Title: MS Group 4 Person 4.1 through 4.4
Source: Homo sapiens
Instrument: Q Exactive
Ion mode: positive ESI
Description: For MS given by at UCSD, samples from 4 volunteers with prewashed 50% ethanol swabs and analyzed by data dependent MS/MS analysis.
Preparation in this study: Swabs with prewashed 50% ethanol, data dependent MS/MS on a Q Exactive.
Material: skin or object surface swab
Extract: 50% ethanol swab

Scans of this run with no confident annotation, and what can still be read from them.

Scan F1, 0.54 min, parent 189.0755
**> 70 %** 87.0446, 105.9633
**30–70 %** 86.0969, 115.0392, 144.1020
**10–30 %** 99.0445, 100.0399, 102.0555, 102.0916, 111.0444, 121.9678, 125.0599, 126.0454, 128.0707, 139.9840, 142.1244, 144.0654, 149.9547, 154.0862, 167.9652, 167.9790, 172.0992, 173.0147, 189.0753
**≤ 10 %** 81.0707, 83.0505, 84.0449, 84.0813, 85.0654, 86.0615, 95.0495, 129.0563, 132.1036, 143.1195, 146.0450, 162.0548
Losses from the precursor: CH2O2 + H2O to 125.0599. Small ions: 144.0654 C6H10NO3+, 128.0707 C6H10NO2+, 125.0599 C7H9O2+, 115.0392 C5H7O3+, 111.0444 C6H7O2+, 99.0445 C5H7O2+, 95.0495 C6H7O+, 87.0446 C4H7O2+, 85.0654 C5H9O+, 84.0813 C5H10N+, 84.0449 C4H6NO+, 81.0707 C6H9+. Formula: undetermined. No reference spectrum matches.

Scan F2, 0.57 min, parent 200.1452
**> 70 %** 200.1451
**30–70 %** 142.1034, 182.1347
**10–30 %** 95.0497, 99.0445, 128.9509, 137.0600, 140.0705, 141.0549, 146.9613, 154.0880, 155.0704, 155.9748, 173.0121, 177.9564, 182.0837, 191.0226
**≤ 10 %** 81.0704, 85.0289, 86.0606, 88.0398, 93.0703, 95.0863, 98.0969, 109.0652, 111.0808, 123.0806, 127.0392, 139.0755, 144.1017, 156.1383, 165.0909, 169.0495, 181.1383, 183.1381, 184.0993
Losses from the precursor: H2O to 182.1347. Small ions: 95.0863 C7H11+, 93.0703 C7H9+, 81.0704 C6H9+. Formula: undetermined. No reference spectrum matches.

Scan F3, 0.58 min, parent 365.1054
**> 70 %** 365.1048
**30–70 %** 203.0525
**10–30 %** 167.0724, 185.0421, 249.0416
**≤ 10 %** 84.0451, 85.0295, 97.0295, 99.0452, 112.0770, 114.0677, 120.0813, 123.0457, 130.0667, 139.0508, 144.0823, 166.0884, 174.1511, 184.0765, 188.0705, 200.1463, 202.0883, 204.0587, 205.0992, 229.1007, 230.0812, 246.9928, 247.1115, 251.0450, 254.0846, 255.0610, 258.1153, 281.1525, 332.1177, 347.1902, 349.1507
Losses from the precursor: C6H10O5 to 203.0525, C6H12O6 to 185.0421. Small ions: 120.0813 C8H10N+. Often a marker: 120.0813 (phenylalanine immonium); isomers are possible. Formula: undetermined. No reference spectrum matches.
